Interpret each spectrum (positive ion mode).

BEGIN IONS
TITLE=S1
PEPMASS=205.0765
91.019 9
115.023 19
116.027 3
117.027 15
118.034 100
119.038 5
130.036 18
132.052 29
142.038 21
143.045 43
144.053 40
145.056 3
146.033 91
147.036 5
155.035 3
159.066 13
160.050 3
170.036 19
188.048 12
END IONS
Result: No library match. Formula: undetermined. RT = 0.7 min

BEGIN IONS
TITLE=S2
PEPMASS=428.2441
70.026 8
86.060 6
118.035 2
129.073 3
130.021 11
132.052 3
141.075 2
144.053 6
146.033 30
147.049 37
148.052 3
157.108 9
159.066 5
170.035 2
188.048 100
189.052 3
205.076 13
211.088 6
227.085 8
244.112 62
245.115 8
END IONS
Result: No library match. Formula: undetermined. Fragments with one fitting formula: 157.108 C6H13N4O+, 86.060 C4H8NO+. RT = 0.9 min

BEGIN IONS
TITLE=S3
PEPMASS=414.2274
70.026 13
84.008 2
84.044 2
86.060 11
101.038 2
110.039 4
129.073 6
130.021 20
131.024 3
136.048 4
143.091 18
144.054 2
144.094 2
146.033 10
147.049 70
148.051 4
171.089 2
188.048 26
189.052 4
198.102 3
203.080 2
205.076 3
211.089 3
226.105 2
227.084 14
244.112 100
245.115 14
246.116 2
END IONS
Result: Likely magnesium adduct ion: MgC18H36N3O4S+. Estimated probability 0.63. RT = 0.9 min

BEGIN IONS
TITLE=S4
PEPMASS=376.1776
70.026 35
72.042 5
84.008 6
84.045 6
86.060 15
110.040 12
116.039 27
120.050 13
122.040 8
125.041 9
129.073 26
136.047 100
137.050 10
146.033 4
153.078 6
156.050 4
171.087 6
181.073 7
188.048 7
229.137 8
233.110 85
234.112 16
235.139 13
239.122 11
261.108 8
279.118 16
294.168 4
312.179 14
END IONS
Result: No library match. Formula: undetermined. Fragments with one fitting formula: 171.087 C6H11N4O2+, 86.060 C4H8NO+, 84.045 C4H6NO+, 84.008 C3H2NO2+. RT = 1.0 min

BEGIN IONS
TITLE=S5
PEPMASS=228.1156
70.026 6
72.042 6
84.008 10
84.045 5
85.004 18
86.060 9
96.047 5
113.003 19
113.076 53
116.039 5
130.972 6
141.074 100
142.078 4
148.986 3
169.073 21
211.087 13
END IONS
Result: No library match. Formula: undetermined. Fragments with one fitting formula: 86.060 C4H8NO+. RT = 1.0 min

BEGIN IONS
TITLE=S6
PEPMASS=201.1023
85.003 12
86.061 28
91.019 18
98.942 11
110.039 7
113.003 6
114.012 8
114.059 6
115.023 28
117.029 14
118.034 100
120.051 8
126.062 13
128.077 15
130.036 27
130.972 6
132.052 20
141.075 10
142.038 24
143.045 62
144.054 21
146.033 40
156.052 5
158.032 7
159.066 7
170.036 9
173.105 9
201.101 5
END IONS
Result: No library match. Formula: undetermined. Fragments with one fitting formula: 159.066 C8H7N4+. RT = 1.0 min

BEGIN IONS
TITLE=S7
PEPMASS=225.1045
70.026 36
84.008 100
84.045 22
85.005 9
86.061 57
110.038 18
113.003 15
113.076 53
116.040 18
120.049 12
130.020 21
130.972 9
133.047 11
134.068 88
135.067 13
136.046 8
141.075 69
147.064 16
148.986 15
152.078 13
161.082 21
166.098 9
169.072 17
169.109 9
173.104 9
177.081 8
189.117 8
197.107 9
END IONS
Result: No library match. Formula: undetermined. Fragments with one fitting formula: 84.045 C4H6NO+. Possible markers: 84.045 (glutamate or glutamine fragment). RT = 1.1 min

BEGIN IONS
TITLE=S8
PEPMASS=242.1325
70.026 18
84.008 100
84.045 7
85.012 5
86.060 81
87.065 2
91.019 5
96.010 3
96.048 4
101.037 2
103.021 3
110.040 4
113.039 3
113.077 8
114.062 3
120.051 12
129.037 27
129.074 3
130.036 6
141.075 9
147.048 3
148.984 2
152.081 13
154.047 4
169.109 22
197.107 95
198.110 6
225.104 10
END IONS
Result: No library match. Formula: undetermined. Fragments with one fitting formula: 86.060 C4H8NO+, 84.045 C4H6NO+. RT = 1.1 min

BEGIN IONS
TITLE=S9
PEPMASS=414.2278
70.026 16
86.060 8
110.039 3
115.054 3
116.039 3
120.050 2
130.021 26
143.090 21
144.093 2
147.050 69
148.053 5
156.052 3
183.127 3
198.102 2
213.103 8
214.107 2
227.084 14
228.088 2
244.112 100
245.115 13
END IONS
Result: Likely magnesium adduct ion: MgC18H36N3O4S+. Estimated probability 0.63. RT = 1.3 min

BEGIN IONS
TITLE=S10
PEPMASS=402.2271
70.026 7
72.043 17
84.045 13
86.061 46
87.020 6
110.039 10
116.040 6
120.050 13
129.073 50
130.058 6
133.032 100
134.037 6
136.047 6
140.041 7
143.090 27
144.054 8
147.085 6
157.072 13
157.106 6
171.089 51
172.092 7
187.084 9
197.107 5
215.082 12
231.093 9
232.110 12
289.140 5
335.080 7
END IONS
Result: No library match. Formula: undetermined. Fragments with one fitting formula: 86.061 C4H8NO+, 84.045 C4H6NO+. RT = 1.3 min

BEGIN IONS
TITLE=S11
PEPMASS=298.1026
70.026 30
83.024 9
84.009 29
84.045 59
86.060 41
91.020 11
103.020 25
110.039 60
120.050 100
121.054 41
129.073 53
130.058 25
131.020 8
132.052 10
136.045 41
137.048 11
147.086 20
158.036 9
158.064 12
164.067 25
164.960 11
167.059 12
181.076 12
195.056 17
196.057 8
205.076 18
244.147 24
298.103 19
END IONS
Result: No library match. Formula: undetermined. Fragments with one fitting formula: 86.060 C4H8NO+, 83.024 C3H3N2O+. RT = 1.4 min

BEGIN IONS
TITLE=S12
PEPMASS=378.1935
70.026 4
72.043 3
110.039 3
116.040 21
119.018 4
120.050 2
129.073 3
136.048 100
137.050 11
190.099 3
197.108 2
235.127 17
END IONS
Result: Likely magnesium adduct ion: MgC11H31N4O7Na+. Estimated probability 0.76. RT = 1.6 min

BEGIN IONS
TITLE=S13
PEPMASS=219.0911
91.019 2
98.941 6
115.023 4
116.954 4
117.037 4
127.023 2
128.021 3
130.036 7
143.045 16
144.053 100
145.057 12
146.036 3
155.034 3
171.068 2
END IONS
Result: Reads as inorganic or metal-containing ion. A better scan would help confirm this. Estimated probability 0.78. RT = 1.7 min

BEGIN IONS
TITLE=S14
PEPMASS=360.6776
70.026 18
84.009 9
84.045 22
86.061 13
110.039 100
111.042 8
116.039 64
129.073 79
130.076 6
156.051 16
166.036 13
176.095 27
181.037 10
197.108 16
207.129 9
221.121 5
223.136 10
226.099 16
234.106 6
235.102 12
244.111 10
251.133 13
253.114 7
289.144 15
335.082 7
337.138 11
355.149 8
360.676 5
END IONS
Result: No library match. Formula: undetermined. Fragments with one fitting formula: 84.045 C4H6NO+, 84.009 C3H2NO2+. Possible markers: 84.045 (glutamate or glutamine fragment). RT = 1.8 min

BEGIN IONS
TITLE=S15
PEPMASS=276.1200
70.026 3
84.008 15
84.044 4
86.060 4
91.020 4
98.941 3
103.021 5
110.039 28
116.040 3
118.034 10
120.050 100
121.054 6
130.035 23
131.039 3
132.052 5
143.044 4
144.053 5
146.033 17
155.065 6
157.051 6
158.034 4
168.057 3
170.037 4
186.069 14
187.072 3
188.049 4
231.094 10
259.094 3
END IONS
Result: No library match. Formula: undetermined. Fragments with one fitting formula: 157.051 C8H5N4+, 84.008 C3H2NO2+. RT = 1.8 min

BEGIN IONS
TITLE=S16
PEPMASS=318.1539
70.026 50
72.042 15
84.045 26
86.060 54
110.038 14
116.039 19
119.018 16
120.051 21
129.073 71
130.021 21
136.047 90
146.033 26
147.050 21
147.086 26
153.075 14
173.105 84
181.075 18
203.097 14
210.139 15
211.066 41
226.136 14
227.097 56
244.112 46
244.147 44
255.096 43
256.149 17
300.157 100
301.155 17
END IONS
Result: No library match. Formula: undetermined. Fragments with one fitting formula: 86.060 C4H8NO+, 84.045 C4H6NO+. Possible markers: 84.045 (glutamate or glutamine fragment). RT = 1.8 min

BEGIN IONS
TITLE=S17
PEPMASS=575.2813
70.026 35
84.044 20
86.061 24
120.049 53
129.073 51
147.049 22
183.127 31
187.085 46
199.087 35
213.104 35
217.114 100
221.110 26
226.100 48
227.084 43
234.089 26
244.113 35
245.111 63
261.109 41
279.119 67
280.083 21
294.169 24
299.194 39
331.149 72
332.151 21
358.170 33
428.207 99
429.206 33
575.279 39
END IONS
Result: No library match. Formula: undetermined. Fragments with one fitting formula: 86.061 C4H8NO+, 84.044 C4H6NO+. Possible markers: 84.044 (glutamate or glutamine fragment). RT = 1.9 min

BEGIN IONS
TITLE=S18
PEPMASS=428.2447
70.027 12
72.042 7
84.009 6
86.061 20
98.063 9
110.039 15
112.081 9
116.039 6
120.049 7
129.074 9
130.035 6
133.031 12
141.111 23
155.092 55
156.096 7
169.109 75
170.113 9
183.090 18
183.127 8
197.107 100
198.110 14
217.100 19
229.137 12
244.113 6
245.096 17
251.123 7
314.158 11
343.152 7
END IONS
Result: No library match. Formula: undetermined. Fragments with one fitting formula: 155.092 C6H11N4O+, 84.009 C3H2NO2+. RT = 1.9 min

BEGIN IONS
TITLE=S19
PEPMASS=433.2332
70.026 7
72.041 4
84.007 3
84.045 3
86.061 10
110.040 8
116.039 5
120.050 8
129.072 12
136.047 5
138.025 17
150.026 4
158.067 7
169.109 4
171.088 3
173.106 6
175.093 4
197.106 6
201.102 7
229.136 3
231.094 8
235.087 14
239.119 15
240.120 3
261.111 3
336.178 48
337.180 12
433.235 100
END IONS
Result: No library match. Formula: undetermined. Fragments with one fitting formula: 171.088 C6H11N4O2+, 84.045 C4H6NO+, 84.007 C3H2NO2+. RT = 2.0 min

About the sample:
Species: Staphylococcus sp.
Mass spectrometer: impact HD
This injection: setting: human skin isolate; extract: SPE HLB, 100% MeOH elution; material: culture extract of skin isolate; medium: TSB
Title: Human Skin Microbiome Isolates
